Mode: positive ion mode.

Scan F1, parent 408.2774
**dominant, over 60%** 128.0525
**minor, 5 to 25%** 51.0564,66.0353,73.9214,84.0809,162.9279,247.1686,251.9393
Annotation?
Fragments with one fitting formula: 84.0809 C5H10N+. Ranked ion formulas (unconfirmed): C20H42NO5S+ 0.31. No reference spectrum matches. Retention 224 s.

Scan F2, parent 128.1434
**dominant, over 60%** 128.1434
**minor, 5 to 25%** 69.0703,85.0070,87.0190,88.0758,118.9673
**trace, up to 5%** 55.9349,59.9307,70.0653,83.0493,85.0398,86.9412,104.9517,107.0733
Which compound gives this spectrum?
The ion is C8H18N+. Retention 537 s.

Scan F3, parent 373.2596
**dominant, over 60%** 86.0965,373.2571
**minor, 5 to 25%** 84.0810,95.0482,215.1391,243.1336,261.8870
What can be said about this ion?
Fragments with one fitting formula: 86.0965 C5H12N+, 84.0810 C5H10N+. Commonly read as 86.0965 (leucine or isoleucine immonium), though other structures fit. Ranked ion formulas (unconfirmed): C21H33N4O2+ 0.10. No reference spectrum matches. Retention 170 s.

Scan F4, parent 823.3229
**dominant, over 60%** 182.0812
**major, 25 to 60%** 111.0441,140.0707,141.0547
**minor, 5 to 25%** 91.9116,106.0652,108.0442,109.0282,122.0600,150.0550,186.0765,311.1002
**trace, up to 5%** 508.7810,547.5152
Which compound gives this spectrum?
Fragments with one fitting formula: 141.0547 C7H9O3+, 140.0707 C7H10NO2+, 122.0600 C7H8NO+, 111.0441 C6H7O2+, 109.0282 C6H5O2+, 108.0442 C6H6NO+, 106.0652 C7H8N+. No formula scored well. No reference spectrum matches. Retention 154 s.

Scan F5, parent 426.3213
**dominant, over 60%** 355.2638 [C24H35O2+]
**major, 25 to 60%** 159.1172 [C12H15+],337.2521 [C24H33O+],373.2754 [C24H37O3+]
**minor, 5 to 25%** 81.0699 [C6H9+],95.0855 [C7H11+],109.1014 [C8H13+],135.1166 [C10H15+],147.1165 [C11H15+],161.1318 [C12H17+],175.1475 [C13H19+],207.1375 [C13H19O2+],213.1631 [C16H21+],356.2670
What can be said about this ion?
[M+NH4]+ of C24H40O5, probably Muricholic acid, CC(CCC(=O)O)C1CCC2C3C(O)C(O)C4CC(O)CCC4(C)C3CCC12C. Likely class: Steroids and steroid derivatives. Estimated probability 0.71. Retention 270 s.
Structure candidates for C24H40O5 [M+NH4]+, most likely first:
- Muricholic acid, CC(CCC(=O)O)C1CCC2C3C(O)C(O)C4CC(O)CCC4(C)C3CCC12C, p=0.71
- CC(CCC(=O)O)C1CCC2C3C(O)CC4CC(O)CCC4(C)C3C(O)CC12C, p=0.05
- not listed, p=0.24

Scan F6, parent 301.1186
**dominant, over 60%** 255.1128 [C15H15N2O2+]
**minor, 5 to 25%** 148.0760 [C9H10NO+],180.1009,227.0814 [C13H11N2O2+],227.1191,283.1093,301.1172 [precursor]
Annotation?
C16H17N2O4+; most likely C16H16N2O4 as [M+H]+. No structure assigned. Estimated probability 0.87. Retention 209 s.

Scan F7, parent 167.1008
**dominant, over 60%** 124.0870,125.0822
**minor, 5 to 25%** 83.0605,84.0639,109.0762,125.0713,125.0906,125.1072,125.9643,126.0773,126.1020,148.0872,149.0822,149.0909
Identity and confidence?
The ion is C8H12N3O+. The selected precursor is its M+1 isotope peak. Retention 708 s.

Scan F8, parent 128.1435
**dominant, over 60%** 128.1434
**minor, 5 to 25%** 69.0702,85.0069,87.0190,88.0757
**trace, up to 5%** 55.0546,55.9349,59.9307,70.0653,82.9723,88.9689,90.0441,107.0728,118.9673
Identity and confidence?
C8H18N+; most likely C8H17N as [M+H]+. No structure assigned. Retention 494 s.

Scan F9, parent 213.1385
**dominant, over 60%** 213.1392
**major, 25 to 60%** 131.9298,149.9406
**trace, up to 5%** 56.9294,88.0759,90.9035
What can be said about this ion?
Likely inorganic or metal-containing ion. Estimated probability 0.80. Retention 542 s.

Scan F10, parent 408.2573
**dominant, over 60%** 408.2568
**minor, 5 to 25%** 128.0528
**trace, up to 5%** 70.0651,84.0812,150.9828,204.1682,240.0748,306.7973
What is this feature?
Fragments with one fitting formula: 84.0812 C5H10N+, 70.0651 C4H8N+. Commonly read as 84.0812 (lysine or pipecolate immonium), though other structures fit. Ranked ion formulas (unconfirmed): C23H38NO3S+ 0.42. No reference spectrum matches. Retention 209 s.

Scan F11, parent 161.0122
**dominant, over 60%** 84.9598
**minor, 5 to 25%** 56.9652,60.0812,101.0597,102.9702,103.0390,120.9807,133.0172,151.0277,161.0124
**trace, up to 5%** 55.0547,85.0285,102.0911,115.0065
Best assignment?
Likely calcium adduct ion: CaC4H9O4+. Estimated probability 0.59. Retention 19 s.

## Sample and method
Species: Rattus norvegicus
Mass spectrometer: Q Exactive
Preparation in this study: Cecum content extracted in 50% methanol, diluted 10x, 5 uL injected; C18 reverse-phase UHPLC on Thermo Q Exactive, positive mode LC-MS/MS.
Run details: extract: 50% MeOH; method: C18 reverse phase, positive mode, Q Exactive; material: cecum; setting: site NY
Data set: CMI - SEED - Cecum Metabolomics
